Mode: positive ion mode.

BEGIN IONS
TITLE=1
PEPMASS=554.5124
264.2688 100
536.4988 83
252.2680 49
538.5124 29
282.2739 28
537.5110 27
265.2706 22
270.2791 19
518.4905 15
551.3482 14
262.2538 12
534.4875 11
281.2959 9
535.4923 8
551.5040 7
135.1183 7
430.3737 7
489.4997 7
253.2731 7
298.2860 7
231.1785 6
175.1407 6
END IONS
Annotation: Probably Cer 34:1;O3, C34H67NO4, as [M+H]+. Estimated probability 0.75. tR 9.2 min.
Peaks:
- 252.2680 C17H34N+
- 264.2688 C18H34N+
- 270.2791 C17H36NO+
- 518.4905 C34H64NO2+ (loss of 2 H2O)

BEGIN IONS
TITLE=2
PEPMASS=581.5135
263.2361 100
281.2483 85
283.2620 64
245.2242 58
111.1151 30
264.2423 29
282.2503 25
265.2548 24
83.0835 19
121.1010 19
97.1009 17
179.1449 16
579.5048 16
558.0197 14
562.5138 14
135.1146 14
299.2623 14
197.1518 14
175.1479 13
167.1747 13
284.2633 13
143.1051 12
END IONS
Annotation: The ion is C36H69O5+. This scan alone may not settle the call. tR 9.2 min.

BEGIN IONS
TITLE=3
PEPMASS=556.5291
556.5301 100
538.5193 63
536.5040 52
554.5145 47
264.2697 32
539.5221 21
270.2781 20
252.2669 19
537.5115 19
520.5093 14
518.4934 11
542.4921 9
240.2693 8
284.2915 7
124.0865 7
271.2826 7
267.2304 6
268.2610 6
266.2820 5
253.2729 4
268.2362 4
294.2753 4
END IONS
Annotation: C34H70NO4+; most likely C34H69NO4 as [M+H]+. No structure assigned. tR 9.3 min.

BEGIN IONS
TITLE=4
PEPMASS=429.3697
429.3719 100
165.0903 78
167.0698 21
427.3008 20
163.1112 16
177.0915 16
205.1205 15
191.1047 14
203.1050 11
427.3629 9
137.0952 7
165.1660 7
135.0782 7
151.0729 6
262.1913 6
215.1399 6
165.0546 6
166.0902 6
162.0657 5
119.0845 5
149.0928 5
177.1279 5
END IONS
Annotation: The ion is C29H49O2+. This scan alone may not settle the call. Estimated probability 0.97. tR 9.3 min.
Peaks:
- 119.0845 C9H11+
- 137.0952 C9H13O+
- 163.1112 C11H15O+
- 165.0903 C10H13O2+
- 203.1050 C13H15O2+
- 429.3719 C29H49O2+ precursor

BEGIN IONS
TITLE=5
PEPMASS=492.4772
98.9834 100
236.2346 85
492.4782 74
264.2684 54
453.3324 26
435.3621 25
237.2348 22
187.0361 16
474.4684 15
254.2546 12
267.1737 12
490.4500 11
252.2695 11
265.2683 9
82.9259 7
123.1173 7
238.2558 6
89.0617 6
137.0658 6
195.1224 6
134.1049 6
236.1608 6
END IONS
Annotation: The ion is C32H62NO2+. Some main peaks are unassigned, so the spectrum may be mixed. tR 9.3 min.

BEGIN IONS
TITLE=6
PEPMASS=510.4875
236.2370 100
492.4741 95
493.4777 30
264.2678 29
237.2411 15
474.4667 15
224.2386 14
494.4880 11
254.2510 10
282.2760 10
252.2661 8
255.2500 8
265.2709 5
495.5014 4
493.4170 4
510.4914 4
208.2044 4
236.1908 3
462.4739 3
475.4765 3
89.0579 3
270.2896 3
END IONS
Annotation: C32H64NO3+; most likely C32H63NO3 as [M+H]+. No structure assigned. This scan alone may not settle the call. Estimated probability 0.92. tR 9.3 min.
Peaks:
- 236.2370 C16H30N+
- 264.2678 C18H34N+
- 474.4667 C32H60NO+ (loss of 2 H2O)
- 492.4741 C32H62NO2+ (loss of H2O)
- 510.4914 C32H64NO3+ precursor

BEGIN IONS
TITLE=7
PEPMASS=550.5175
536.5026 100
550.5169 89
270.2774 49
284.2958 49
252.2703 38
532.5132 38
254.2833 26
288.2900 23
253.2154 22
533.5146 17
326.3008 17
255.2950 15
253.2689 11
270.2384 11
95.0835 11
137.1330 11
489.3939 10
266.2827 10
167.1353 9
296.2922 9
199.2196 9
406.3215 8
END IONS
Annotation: A weak lead: Cer 35:2;O2, C35H67NO3, [M+H]+. Estimated probability 0.58. tR 9.3 min.
Peaks:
- 137.1330 C10H17+
- 253.2154 C16H29O2+
- 254.2833 C17H36N+
- 266.2827 C18H36N+
- 270.2774 C17H36NO+
- 288.2900 C17H38NO2+
- 536.5026 C34H66NO3+ (loss of CH2)
- 550.5169 C35H68NO3+ precursor

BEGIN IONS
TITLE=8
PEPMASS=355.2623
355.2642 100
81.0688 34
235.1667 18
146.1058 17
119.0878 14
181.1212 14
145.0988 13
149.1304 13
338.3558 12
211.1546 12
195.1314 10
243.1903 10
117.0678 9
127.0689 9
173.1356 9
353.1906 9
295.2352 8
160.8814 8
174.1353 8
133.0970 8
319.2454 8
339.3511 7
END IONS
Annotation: Small ions: 133.0970 C5H13N2O2+, 81.0688 C6H9+. Formula: undetermined. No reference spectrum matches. tR 9.3 min.

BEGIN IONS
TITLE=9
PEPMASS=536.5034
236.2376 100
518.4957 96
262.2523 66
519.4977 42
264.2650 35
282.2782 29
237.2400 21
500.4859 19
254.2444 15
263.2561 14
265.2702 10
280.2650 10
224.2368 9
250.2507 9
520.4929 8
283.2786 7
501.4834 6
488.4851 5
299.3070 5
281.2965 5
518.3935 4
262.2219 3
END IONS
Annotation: C34H66NO3+; most likely C34H65NO3 as [M+H]+. No structure assigned. This scan alone may not settle the call. Estimated probability 0.76. tR 9.4 min.
Peaks:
- 224.2368 C15H30N+
- 236.2376 C16H30N+
- 262.2523 C18H32N+
- 282.2782 C18H36NO+

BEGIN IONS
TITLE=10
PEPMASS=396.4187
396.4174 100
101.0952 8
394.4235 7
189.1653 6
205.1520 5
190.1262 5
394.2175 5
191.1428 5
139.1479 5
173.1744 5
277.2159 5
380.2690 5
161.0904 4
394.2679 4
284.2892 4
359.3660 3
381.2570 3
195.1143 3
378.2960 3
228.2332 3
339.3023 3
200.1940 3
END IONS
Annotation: Tentative composition C26H54NO+. This scan alone may not settle the call. tR 9.4 min.

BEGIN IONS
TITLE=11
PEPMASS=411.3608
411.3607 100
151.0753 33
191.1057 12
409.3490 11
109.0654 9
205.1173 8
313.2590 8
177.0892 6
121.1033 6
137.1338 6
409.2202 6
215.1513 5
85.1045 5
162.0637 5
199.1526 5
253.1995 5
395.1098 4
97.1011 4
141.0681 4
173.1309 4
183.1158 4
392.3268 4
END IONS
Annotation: Tentative composition C29H47O+. This scan alone may not settle the call. tR 9.4 min.

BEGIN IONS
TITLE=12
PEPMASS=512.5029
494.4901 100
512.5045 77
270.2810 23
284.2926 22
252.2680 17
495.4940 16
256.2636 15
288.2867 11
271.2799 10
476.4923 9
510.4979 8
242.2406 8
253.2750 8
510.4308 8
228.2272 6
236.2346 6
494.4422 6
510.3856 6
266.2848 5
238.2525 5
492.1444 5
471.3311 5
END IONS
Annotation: C32H66NO3+; most likely C32H65NO3 as [M+H]+. No structure assigned. Estimated probability 0.98. tR 9.4 min.
Peaks:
- 238.2525 C16H32N+
- 252.2680 C17H34N+
- 256.2636 C16H34NO+
- 284.2926 C18H38NO+
- 494.4901 C32H64NO2+ (loss of H2O)
- 512.5045 C32H66NO3+ precursor

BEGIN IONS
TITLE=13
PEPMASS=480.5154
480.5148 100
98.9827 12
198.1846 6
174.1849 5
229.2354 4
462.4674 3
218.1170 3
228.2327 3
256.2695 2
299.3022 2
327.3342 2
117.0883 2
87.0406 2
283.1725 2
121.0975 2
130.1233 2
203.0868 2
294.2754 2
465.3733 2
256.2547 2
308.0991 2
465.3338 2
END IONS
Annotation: Tentative composition C32H66NO+. This scan alone may not settle the call. tR 9.5 min.

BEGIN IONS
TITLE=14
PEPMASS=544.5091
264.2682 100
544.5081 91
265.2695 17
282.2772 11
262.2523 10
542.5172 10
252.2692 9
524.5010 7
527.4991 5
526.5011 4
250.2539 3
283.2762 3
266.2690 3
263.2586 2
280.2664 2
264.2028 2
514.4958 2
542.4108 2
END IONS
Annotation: Tentative composition C36H66NO2+. This scan alone may not settle the call. Estimated probability 0.87. tR 9.5 min.
Peaks:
- 262.2523 C18H32N+
- 264.2682 C18H34N+
- 282.2772 C18H36NO+
- 544.5081 C36H66NO2+ precursor

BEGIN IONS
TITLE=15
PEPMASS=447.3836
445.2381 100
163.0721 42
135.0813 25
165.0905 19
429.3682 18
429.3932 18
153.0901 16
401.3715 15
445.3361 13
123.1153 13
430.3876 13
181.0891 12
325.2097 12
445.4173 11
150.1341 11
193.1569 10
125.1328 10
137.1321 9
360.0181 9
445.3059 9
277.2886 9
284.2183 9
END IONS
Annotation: Tentative composition C29H51O3+. Some main peaks are unassigned, so the spectrum may be mixed. tR 9.5 min.

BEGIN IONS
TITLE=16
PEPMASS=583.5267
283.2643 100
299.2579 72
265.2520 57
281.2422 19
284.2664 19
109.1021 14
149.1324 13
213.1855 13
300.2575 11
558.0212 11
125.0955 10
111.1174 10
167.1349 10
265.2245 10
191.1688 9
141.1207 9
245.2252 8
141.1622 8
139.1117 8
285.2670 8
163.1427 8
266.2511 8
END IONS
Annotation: The ion is C36H71O5+. This scan alone may not settle the call. tR 9.5 min.

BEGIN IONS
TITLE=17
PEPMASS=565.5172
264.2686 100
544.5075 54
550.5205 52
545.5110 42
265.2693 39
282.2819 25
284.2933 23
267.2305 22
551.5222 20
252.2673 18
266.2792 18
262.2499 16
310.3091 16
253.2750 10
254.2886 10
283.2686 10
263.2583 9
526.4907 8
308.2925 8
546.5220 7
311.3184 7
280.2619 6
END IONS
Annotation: The ion is C36H69O4+. This scan alone may not settle the call. Some main peaks are unassigned, so the spectrum may be mixed. tR 9.6 min.

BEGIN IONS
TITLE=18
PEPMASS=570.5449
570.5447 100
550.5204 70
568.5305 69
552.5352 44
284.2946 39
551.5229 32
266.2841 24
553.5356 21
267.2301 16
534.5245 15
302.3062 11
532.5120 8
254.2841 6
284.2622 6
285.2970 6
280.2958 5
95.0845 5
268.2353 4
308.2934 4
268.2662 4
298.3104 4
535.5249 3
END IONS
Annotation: The ion is C35H72NO4+. tR 9.6 min.

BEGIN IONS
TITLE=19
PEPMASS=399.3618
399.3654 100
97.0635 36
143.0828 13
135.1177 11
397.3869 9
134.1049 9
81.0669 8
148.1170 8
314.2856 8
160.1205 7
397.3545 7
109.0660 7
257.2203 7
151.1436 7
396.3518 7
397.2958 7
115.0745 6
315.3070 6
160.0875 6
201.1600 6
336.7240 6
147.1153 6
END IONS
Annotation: Formula: undetermined. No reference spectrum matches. tR 9.6 min.

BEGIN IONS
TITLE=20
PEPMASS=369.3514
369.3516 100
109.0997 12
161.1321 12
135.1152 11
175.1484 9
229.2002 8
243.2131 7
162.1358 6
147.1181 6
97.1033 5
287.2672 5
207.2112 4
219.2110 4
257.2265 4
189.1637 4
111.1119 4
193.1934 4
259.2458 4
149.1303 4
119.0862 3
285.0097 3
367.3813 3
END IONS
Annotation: The ion is C27H45+. tR 9.6 min.

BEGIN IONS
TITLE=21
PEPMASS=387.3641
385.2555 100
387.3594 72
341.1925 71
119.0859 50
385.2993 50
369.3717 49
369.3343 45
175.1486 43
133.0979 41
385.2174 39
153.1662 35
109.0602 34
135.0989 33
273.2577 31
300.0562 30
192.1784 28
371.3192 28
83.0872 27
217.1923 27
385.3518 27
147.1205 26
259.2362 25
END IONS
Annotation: Tentative composition C24H51OS+. This scan alone may not settle the call. tR 9.6 min.

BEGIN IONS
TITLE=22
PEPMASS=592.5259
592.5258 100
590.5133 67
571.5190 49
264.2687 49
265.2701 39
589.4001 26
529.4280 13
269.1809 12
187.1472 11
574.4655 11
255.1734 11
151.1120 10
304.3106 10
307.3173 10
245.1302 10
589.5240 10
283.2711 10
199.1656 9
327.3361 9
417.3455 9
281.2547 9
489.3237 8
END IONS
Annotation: The ion is C35H71NNaO4+. This ion alone may not settle the call. tR 9.6 min.

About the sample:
Species: Homo sapiens
Mass spectrometer: maXis impact HD
Extract: 90% ethanol-water
Method: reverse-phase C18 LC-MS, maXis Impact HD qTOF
Material: stool (fecal swab)
Dataset: American Gut Phase 1 - Metabolomics
Repository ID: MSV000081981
